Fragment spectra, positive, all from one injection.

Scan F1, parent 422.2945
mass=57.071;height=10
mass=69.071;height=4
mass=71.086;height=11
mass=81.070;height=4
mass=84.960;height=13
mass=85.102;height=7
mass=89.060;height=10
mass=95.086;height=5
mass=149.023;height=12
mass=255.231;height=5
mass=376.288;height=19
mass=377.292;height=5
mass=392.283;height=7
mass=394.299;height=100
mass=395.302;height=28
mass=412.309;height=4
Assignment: Fragments with one fitting formula: 89.060 C4H9O2+, 85.102 C6H13+, 71.086 C5H11+, 57.071 C4H9+. RT 31.0 min.

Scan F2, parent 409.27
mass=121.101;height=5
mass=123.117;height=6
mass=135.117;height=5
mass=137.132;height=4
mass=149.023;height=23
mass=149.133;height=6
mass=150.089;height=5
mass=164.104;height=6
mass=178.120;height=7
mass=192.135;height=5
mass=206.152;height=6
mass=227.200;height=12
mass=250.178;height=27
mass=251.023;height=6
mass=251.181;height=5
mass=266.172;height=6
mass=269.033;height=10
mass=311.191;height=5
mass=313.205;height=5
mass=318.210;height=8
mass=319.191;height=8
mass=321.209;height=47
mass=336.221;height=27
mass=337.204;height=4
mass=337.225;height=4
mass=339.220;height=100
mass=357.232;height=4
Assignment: Fragments with one fitting formula: 149.133 C11H17+, 123.117 C9H15+. RT 31.0 min.

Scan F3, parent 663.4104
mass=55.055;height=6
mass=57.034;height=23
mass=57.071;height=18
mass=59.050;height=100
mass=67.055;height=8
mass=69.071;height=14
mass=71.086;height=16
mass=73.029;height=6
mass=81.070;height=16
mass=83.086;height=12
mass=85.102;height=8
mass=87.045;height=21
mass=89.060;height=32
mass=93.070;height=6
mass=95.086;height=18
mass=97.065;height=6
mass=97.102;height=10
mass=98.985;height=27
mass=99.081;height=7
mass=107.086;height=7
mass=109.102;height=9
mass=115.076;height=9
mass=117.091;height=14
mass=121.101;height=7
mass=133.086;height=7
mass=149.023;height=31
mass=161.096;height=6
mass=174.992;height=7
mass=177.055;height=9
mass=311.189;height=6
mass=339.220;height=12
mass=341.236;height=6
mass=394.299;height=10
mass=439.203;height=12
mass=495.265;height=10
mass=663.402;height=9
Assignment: Fragments with one fitting formula: 133.086 C6H13O3+, 121.101 C9H13+, 117.091 C6H13O2+, 115.076 C6H11O2+, 109.102 C8H13+, 107.086 C8H11+, 99.081 C6H11O+, 97.102 C7H13+, 97.065 C6H9O+, 95.086 C7H11+, 93.070 C7H9+, 89.060 C4H9O2+, 87.045 C4H7O2+, 85.102 C6H13+, 83.086 C6H11+, 81.070 C6H9+, 73.029 C3H5O2+, 71.086 C5H11+, 69.071 C5H9+, 67.055 C5H7+, 59.050 C3H7O+, 57.071 C4H9+, 57.034 C3H5O+, 55.055 C4H7+. RT 31.1 min.

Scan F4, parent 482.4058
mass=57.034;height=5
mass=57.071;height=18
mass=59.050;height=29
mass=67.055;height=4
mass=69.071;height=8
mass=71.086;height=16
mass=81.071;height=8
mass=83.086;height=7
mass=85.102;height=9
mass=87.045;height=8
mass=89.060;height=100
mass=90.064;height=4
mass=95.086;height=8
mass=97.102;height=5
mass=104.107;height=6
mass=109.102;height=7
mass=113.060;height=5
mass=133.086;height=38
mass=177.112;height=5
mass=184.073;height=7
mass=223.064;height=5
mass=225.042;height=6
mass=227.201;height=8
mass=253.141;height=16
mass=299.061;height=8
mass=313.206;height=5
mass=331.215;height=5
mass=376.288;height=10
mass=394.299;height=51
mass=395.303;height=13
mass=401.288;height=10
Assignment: Fragments with one fitting formula: 113.060 C6H9O2+, 109.102 C8H13+, 104.107 C5H14NO+, 95.086 C7H11+, 89.060 C4H9O2+, 87.045 C4H7O2+, 85.102 C6H13+, 83.086 C6H11+, 81.071 C6H9+, 71.086 C5H11+, 69.071 C5H9+, 59.050 C3H7O+, 57.071 C4H9+. RT 31.1 min.

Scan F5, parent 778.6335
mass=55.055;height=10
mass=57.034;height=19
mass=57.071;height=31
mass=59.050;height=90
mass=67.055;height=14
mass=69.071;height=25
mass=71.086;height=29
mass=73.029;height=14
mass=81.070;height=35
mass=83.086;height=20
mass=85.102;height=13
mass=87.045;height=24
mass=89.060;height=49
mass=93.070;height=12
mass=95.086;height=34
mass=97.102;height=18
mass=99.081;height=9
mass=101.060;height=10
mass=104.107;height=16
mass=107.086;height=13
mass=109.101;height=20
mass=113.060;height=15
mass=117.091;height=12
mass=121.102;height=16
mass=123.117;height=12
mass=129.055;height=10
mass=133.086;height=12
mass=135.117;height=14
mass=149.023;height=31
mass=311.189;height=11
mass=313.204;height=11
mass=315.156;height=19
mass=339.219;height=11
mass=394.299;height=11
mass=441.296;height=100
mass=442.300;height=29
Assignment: Fragments with one fitting formula: 135.117 C10H15+, 133.086 C6H13O3+, 123.117 C9H15+, 121.102 C9H13+, 117.091 C6H13O2+, 113.060 C6H9O2+, 109.101 C8H13+, 107.086 C8H11+, 104.107 C5H14NO+, 101.060 C5H9O2+, 99.081 C6H11O+, 97.102 C7H13+, 95.086 C7H11+, 93.070 C7H9+, 89.060 C4H9O2+, 87.045 C4H7O2+, 85.102 C6H13+, 83.086 C6H11+, 81.070 C6H9+, 73.029 C3H5O2+, 71.086 C5H11+, 69.071 C5H9+, 67.055 C5H7+, 59.050 C3H7O+, 57.071 C4H9+, 57.034 C3H5O+. RT 31.1 min.

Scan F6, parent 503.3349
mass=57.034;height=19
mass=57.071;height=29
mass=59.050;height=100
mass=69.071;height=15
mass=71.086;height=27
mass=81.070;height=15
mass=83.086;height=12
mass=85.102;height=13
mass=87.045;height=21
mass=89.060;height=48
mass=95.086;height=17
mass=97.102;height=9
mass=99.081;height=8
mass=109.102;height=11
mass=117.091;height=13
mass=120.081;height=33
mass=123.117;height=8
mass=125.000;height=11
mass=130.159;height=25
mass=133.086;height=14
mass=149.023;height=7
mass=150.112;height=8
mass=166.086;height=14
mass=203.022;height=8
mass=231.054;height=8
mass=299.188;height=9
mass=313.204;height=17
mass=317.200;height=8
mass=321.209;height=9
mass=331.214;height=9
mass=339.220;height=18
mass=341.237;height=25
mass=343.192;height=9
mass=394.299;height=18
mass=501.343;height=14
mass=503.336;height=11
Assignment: Fragments with one fitting formula: 133.086 C6H13O3+, 130.159 C8H20N+, 123.117 C9H15+, 120.081 C8H10N+, 117.091 C6H13O2+, 109.102 C8H13+, 99.081 C6H11O+, 97.102 C7H13+, 95.086 C7H11+, 89.060 C4H9O2+, 87.045 C4H7O2+, 85.102 C6H13+, 83.086 C6H11+, 81.070 C6H9+, 71.086 C5H11+, 69.071 C5H9+, 59.050 C3H7O+, 57.071 C4H9+, 57.034 C3H5O+. RT 31.1 min.

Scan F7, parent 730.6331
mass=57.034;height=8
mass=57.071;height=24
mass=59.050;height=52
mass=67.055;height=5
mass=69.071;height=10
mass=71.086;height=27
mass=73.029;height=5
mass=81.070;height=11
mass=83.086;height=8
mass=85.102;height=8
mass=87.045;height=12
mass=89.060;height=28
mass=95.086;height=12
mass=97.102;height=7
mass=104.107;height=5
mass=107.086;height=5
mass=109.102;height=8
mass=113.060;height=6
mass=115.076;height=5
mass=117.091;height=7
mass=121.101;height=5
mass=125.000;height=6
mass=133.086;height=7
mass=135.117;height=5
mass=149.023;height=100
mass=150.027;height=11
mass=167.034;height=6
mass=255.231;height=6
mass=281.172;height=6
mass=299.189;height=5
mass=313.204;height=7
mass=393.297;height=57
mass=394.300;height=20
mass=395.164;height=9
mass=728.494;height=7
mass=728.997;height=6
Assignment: Fragments with one fitting formula: 133.086 C6H13O3+, 117.091 C6H13O2+, 113.060 C6H9O2+, 109.102 C8H13+, 97.102 C7H13+, 95.086 C7H11+, 89.060 C4H9O2+, 87.045 C4H7O2+, 85.102 C6H13+, 83.086 C6H11+, 81.070 C6H9+, 73.029 C3H5O2+, 71.086 C5H11+, 69.071 C5H9+, 67.055 C5H7+, 59.050 C3H7O+, 57.071 C4H9+, 57.034 C3H5O+. RT 31.1 min.

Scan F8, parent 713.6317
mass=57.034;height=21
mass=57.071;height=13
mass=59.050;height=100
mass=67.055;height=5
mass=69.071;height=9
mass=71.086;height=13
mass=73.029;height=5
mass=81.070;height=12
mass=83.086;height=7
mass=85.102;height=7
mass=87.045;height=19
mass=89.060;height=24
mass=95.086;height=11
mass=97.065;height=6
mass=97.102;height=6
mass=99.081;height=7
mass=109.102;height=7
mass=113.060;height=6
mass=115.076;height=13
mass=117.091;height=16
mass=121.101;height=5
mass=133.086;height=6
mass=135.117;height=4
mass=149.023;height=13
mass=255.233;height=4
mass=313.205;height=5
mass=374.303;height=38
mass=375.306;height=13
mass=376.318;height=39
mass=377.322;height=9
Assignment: Fragments with one fitting formula: 133.086 C6H13O3+, 117.091 C6H13O2+, 115.076 C6H11O2+, 113.060 C6H9O2+, 109.102 C8H13+, 99.081 C6H11O+, 97.102 C7H13+, 97.065 C6H9O+, 95.086 C7H11+, 89.060 C4H9O2+, 87.045 C4H7O2+, 85.102 C6H13+, 83.086 C6H11+, 81.070 C6H9+, 73.029 C3H5O2+, 71.086 C5H11+, 69.071 C5H9+, 67.055 C5H7+, 59.050 C3H7O+, 57.071 C4H9+, 57.034 C3H5O+. RT 31.2 min.

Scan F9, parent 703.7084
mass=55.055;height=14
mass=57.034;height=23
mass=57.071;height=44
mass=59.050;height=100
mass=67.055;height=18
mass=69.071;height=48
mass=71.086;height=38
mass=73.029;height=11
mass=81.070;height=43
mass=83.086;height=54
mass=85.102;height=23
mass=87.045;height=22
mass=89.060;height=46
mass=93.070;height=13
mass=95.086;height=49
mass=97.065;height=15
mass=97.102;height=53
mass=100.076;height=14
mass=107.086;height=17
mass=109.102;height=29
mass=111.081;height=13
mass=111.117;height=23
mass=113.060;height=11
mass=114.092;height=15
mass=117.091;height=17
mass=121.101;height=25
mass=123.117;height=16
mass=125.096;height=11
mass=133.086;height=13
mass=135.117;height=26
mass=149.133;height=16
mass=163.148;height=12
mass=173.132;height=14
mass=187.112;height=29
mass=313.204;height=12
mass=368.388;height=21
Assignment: Fragments with one fitting formula: 149.133 C11H17+, 135.117 C10H15+, 133.086 C6H13O3+, 125.096 C8H13O+, 123.117 C9H15+, 121.101 C9H13+, 117.091 C6H13O2+, 114.092 C6H12NO+, 113.060 C6H9O2+, 111.117 C8H15+, 111.081 C7H11O+, 109.102 C8H13+, 107.086 C8H11+, 100.076 C5H10NO+, 97.102 C7H13+, 97.065 C6H9O+, 95.086 C7H11+, 93.070 C7H9+, 89.060 C4H9O2+, 87.045 C4H7O2+, 85.102 C6H13+, 83.086 C6H11+, 81.070 C6H9+, 73.029 C3H5O2+, 71.086 C5H11+, 69.071 C5H9+, 67.055 C5H7+, 59.050 C3H7O+, 57.071 C4H9+, 57.034 C3H5O+, 55.055 C4H7+. RT 31.2 min.

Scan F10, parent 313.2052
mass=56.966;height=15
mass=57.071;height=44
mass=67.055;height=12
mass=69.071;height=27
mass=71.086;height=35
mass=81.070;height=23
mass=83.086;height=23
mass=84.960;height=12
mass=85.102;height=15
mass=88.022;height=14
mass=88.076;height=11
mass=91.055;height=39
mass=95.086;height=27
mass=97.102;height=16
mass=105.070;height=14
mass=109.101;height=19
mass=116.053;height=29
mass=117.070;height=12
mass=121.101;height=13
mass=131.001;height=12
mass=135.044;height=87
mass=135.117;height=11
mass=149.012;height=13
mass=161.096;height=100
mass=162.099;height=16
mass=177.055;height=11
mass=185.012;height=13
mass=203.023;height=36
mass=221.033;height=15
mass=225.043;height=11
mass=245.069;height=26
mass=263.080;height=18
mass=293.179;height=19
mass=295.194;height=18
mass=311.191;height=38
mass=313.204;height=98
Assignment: Fragments with one fitting formula: 135.117 C10H15+, 121.101 C9H13+, 109.101 C8H13+, 105.070 C8H9+, 97.102 C7H13+, 95.086 C7H11+, 91.055 C7H7+, 88.076 C4H10NO+, 85.102 C6H13+, 83.086 C6H11+, 81.070 C6H9+, 71.086 C5H11+, 69.071 C5H9+, 67.055 C5H7+, 57.071 C4H9+. RT 31.2 min.

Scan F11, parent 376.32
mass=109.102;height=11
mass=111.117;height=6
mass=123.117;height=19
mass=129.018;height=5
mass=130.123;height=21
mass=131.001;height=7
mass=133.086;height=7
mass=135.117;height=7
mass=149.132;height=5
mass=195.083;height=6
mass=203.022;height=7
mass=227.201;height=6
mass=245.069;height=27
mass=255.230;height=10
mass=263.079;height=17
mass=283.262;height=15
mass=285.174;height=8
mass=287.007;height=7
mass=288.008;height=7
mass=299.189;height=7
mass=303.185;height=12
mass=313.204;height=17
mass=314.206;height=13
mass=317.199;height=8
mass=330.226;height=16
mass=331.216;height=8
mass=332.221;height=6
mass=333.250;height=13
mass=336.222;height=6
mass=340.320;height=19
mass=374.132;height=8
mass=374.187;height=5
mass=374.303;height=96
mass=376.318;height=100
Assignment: Fragments with one fitting formula: 135.117 C10H15+, 123.117 C9H15+, 111.117 C8H15+, 109.102 C8H13+. RT 31.2 min.

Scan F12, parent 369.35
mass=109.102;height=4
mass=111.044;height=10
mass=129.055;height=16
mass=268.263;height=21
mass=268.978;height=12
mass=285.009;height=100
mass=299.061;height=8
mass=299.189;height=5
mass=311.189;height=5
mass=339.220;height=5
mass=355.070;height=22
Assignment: Likely siloxane background ion. Estimated probability 0.95. RT 31.2 min.

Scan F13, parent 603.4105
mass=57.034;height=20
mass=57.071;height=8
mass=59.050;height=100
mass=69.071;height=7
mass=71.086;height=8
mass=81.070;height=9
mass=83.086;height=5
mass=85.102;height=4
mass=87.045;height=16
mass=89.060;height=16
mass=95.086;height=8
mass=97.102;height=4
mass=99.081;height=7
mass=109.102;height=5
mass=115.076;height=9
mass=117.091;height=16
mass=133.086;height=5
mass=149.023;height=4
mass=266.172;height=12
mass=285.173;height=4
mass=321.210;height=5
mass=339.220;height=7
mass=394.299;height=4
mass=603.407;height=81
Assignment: Fragments with one fitting formula: 117.091 C6H13O2+, 115.076 C6H11O2+, 99.081 C6H11O+, 95.086 C7H11+, 89.060 C4H9O2+, 87.045 C4H7O2+, 83.086 C6H11+, 81.070 C6H9+, 71.086 C5H11+, 69.071 C5H9+, 59.050 C3H7O+, 57.071 C4H9+. RT 31.2 min.

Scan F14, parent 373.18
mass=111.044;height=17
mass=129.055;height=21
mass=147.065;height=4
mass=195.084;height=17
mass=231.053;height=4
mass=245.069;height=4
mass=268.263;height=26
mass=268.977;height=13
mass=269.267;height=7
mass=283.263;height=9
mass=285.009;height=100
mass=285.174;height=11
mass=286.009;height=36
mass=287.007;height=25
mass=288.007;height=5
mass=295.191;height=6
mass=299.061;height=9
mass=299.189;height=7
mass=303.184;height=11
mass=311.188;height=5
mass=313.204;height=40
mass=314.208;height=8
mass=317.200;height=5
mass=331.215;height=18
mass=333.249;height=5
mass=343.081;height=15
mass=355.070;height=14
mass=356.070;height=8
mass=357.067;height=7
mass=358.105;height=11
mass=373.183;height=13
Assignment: Fragments with one fitting formula: 129.055 C6H9O3+, 111.044 C6H7O2+. RT 31.2 min.

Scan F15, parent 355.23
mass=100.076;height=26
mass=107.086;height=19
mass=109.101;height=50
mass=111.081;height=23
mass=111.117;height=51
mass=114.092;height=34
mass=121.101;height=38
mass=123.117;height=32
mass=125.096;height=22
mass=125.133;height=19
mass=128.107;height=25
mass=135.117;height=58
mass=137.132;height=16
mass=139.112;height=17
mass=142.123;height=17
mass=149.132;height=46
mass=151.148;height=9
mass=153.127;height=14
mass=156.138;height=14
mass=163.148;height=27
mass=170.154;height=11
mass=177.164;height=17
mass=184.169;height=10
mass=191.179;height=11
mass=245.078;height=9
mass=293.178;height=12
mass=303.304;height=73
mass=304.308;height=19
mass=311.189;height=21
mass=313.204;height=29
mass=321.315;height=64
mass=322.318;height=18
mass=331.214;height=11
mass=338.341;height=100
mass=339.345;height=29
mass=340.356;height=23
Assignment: Fragments with one fitting formula: 151.148 C11H19+, 137.132 C10H17+, 135.117 C10H15+, 125.133 C9H17+, 125.096 C8H13O+, 123.117 C9H15+, 121.101 C9H13+, 114.092 C6H12NO+, 111.117 C8H15+, 111.081 C7H11O+, 109.101 C8H13+, 107.086 C8H11+, 100.076 C5H10NO+. RT 31.2 min.

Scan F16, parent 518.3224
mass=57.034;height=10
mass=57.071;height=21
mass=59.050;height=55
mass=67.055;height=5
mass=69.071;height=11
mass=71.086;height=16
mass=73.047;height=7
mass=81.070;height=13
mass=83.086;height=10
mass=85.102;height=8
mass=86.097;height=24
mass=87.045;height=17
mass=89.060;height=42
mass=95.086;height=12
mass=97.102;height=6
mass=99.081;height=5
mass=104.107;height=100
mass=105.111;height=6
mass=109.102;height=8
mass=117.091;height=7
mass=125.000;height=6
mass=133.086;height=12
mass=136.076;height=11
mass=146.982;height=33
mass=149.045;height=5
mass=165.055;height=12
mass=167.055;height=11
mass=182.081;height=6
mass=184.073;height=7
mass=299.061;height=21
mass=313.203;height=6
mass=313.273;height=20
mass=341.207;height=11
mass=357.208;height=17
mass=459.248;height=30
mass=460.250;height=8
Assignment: Fragments with one fitting formula: 117.091 C6H13O2+, 109.102 C8H13+, 104.107 C5H14NO+, 99.081 C6H11O+, 97.102 C7H13+, 95.086 C7H11+, 89.060 C4H9O2+, 87.045 C4H7O2+, 86.097 C5H12N+, 85.102 C6H13+, 83.086 C6H11+, 81.070 C6H9+, 71.086 C5H11+, 69.071 C5H9+, 67.055 C5H7+, 59.050 C3H7O+, 57.071 C4H9+. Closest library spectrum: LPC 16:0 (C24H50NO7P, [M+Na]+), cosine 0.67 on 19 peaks; too weak to name it. RT 31.2 min.

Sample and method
Source: Theonella swinhoei
Instrument: Q Exactive
Preparation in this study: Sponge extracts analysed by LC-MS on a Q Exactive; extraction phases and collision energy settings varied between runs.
Data set: Theonella swinhoei (white chemotype)
Repository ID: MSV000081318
